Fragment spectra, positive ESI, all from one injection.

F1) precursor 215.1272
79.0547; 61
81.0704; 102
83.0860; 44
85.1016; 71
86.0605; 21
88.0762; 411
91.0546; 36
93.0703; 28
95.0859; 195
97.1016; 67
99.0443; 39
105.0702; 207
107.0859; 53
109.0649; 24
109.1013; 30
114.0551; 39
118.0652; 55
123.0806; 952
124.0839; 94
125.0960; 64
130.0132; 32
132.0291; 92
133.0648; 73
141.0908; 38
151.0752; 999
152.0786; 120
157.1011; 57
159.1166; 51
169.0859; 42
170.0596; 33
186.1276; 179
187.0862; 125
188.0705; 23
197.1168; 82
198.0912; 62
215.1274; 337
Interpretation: Ion C11H19O4+, likely [M+H]+ of C11H18O4; structure open. Elutes at 3.2 min.

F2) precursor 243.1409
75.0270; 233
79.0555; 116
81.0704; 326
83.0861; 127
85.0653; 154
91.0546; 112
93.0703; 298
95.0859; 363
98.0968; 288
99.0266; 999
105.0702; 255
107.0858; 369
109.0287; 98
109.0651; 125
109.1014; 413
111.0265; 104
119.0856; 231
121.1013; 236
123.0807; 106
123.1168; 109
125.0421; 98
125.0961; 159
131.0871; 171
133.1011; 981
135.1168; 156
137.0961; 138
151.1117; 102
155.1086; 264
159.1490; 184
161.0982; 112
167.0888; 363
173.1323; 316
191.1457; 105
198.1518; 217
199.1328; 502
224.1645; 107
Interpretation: Small ions: 109.1014 C8H13+, 107.0858 C8H11+, 95.0859 C7H11+, 93.0703 C7H9+, 81.0704 C6H9+. Elutes at 3.3 min.

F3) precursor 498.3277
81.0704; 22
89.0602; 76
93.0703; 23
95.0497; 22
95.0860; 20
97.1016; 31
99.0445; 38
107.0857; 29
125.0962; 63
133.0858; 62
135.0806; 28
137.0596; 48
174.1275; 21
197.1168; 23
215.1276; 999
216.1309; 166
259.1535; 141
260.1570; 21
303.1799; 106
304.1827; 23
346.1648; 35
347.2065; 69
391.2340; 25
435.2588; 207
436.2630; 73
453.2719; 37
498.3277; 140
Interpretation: Best ion formula, uncertain: C23H48NO10+. Elutes at 3.4 min.

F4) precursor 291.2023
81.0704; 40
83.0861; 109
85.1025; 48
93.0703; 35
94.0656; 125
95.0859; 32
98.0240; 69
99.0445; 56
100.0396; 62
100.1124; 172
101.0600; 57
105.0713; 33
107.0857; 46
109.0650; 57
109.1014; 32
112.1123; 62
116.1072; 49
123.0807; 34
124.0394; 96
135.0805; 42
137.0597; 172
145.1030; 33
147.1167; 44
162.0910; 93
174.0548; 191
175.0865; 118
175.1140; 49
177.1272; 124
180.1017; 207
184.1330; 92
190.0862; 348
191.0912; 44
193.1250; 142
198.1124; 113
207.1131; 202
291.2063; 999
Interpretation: Small ions: 116.1072 C6H14NO+, 112.1123 C7H14N+, 100.1124 C6H14N+, 100.0396 C4H6NO2+, 83.0861 C6H11+. Elutes at 3.3 min.

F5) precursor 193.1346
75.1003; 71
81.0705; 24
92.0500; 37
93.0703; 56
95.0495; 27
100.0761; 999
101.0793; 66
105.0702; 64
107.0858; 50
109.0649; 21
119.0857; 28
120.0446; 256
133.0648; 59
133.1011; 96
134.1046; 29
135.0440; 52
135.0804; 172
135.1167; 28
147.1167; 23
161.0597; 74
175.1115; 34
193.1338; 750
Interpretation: Ion C11H17N2O+, likely [M+H]+ of C11H16N2O; structure open. Elutes at 3.4 min.

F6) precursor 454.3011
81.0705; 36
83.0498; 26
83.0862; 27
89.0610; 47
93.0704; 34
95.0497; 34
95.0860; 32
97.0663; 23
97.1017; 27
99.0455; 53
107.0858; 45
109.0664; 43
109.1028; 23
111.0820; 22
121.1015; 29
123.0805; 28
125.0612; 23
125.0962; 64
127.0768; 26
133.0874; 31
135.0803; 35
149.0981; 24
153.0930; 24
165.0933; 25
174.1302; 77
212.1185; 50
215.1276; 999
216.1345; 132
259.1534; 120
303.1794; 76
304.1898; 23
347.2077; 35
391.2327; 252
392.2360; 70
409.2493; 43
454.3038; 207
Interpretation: Assigned ions: 391.2327 C19H35O8+, 215.1276 C11H19O4+, 125.0962 C8H13O+, 107.0858 C8H11+. Ion C21H44NO9+, likely [M+NH4]+ of C21H40O9; structure open. Elutes at 3.3 min.

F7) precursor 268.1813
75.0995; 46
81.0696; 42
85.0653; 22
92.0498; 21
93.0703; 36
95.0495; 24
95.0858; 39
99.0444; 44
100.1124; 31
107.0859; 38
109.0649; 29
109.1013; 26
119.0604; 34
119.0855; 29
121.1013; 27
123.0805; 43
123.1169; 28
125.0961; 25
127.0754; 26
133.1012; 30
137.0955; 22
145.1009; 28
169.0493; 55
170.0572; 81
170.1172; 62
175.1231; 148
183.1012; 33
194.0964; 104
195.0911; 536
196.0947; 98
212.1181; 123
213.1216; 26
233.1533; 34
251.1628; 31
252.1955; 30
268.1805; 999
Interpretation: Neutral losses: C4H8 to 212.1181. Small ions: 119.0604 C7H7N2+, 107.0859 C8H11+, 95.0858 C7H11+, 93.0703 C7H9+, 81.0696 C6H9+. Candidate ion formulas, none certain: C17H22N3+ 0.15. Elutes at 3.3 min.

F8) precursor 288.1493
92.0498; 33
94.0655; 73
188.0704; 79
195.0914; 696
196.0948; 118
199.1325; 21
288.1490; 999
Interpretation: [M+H]+ of C19H17N3; best candidate, uncertain: Triphenylguanidine, c1ccc(N=C(Nc2ccccc2)Nc2ccccc2)cc1. Elutes at 3.3 min.
Ranked candidates for C19H17N3 [M+H]+: Triphenylguanidine, c1ccc(N=C(Nc2ccccc2)Nc2ccccc2)cc1 (65%) | other (35%)

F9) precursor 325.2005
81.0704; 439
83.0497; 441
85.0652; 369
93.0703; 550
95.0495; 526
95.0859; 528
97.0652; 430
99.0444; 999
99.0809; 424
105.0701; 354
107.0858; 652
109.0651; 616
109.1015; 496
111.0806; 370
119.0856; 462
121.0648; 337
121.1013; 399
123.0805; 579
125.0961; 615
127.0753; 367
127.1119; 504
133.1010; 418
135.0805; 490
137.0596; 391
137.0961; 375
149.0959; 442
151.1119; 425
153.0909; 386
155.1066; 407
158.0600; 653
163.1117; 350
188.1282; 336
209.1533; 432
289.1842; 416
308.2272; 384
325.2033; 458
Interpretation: Fragment formulas: 125.0961 C8H13O+, 123.0805 C8H11O+, 109.0651 C7H9O+, 107.0858 C8H11+, 99.0444 C5H7O2+, 93.0703 C7H9+. Ion C18H29O5+, likely [M+H]+ of C18H28O5; structure open. Elutes at 3.4 min.
Ranked candidates for C18H28O5 [M+H]+: Hymeglusin, CC(=CC(=O)O)C=C(C)CC(C)CCCCC1OC(=O)C1CO (9%) | CC12CC3OCCCC3OC1CC1OC3CCCOC3CC1O2 (5%) | other (86%)

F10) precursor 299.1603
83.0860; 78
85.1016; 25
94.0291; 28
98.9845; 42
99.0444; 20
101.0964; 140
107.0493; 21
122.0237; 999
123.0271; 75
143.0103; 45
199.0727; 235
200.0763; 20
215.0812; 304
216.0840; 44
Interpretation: The ion is C12H28O6P+. A better scan would help confirm this. Much of the strong signal is not assigned to this ion. Elutes at 3.3 min.

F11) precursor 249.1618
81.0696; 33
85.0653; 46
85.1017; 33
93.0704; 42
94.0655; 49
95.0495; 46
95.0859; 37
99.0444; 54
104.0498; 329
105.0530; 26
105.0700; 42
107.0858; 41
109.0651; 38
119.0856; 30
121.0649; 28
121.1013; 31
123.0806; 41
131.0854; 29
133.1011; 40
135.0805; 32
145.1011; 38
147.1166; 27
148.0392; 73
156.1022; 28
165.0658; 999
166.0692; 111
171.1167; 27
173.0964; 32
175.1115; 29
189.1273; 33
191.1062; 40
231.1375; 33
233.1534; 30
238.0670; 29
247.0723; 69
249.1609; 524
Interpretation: Small ions: 104.0498 C7H6N+, 99.0444 C5H7O2+. Elutes at 3.3 min.

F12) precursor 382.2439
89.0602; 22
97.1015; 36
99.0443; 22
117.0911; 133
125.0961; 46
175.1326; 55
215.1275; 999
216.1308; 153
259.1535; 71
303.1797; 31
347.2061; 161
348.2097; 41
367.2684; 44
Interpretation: Neutral losses: H2O + NH3 to 347.2061. Assigned ions: 347.2061 C17H31O7+, 175.1326 C9H19O3+, 125.0961 C8H13O+, 117.0911 C6H13O2+. Ion C17H36NO8+, likely [M+NH4]+ of C17H32O8; structure open. Much of the strong signal is not assigned to this ion. Elutes at 3.2 min.

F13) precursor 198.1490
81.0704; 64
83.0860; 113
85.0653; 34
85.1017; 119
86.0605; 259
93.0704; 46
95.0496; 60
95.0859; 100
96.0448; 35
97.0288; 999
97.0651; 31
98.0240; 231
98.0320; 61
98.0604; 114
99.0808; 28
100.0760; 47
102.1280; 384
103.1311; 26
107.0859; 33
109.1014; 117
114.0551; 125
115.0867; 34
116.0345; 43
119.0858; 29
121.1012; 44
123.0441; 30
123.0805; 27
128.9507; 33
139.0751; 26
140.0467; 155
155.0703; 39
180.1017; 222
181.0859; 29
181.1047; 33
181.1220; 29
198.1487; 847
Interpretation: Main product ions: 102.1280 C6H16N+, 97.0288 C5H5O2+. Ion C11H20NO2+, likely [M+H]+ of C11H19NO2; structure open. Elutes at 3.4 min.
Ranked candidates for C11H19NO2 [M+H]+: N-hexyl-4-oxopent-2-enamide, CCCCCCNC(=O)C=CC(C)=O (12%) | other (88%)

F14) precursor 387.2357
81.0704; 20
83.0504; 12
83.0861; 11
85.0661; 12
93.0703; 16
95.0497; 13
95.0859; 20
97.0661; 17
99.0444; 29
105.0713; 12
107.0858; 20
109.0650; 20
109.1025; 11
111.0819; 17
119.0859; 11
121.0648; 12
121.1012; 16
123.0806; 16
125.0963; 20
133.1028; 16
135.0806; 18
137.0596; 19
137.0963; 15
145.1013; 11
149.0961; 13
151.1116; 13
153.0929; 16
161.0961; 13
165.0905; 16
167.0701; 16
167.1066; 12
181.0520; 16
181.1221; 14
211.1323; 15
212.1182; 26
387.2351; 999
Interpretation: Ion C18H36NaO7+, likely [M+Na]+ of C18H36O7; structure open. This ion alone may not settle the call. Elutes at 3.3 min.

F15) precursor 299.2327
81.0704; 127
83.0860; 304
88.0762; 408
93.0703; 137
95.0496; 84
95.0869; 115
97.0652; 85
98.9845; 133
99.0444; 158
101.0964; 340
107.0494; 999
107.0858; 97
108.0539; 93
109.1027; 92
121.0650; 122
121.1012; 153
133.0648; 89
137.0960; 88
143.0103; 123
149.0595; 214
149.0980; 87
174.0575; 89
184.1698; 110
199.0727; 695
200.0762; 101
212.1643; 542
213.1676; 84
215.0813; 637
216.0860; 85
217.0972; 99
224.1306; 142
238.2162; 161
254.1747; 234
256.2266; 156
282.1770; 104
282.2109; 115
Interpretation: Neutral losses: HNCO to 256.2266, C2H7N to 254.1747. Small ions: 121.1012 C9H13+, 101.0964 C6H13O+, 99.0444 C5H7O2+, 88.0762 C4H10NO+, 83.0860 C6H11+. Elutes at 3.3 min.

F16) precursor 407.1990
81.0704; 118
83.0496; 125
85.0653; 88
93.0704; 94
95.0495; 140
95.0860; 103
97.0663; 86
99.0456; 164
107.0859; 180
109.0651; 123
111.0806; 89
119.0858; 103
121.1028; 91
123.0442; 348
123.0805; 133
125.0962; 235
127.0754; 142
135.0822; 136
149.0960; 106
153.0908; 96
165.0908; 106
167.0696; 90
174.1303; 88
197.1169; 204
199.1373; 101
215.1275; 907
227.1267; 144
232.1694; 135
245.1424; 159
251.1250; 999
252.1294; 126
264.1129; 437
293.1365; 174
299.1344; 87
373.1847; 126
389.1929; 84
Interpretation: Small ions: 127.0754 C7H11O2+, 125.0962 C8H13O+, 123.0442 C7H7O2+, 107.0859 C8H11+, 95.0495 C6H7O+. Elutes at 3.4 min.

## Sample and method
Species named by the depositors: Bike
MS platform: Q Exactive
Study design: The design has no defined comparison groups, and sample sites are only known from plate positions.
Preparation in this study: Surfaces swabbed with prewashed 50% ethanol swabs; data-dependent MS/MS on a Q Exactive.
Sample metadata: extract: 50% ethanol swab; material: swab of bike, helmet or lock surface; setting: bike and helmet surfaces
Title: Wide MS Course Human Habitat Group 1
Repository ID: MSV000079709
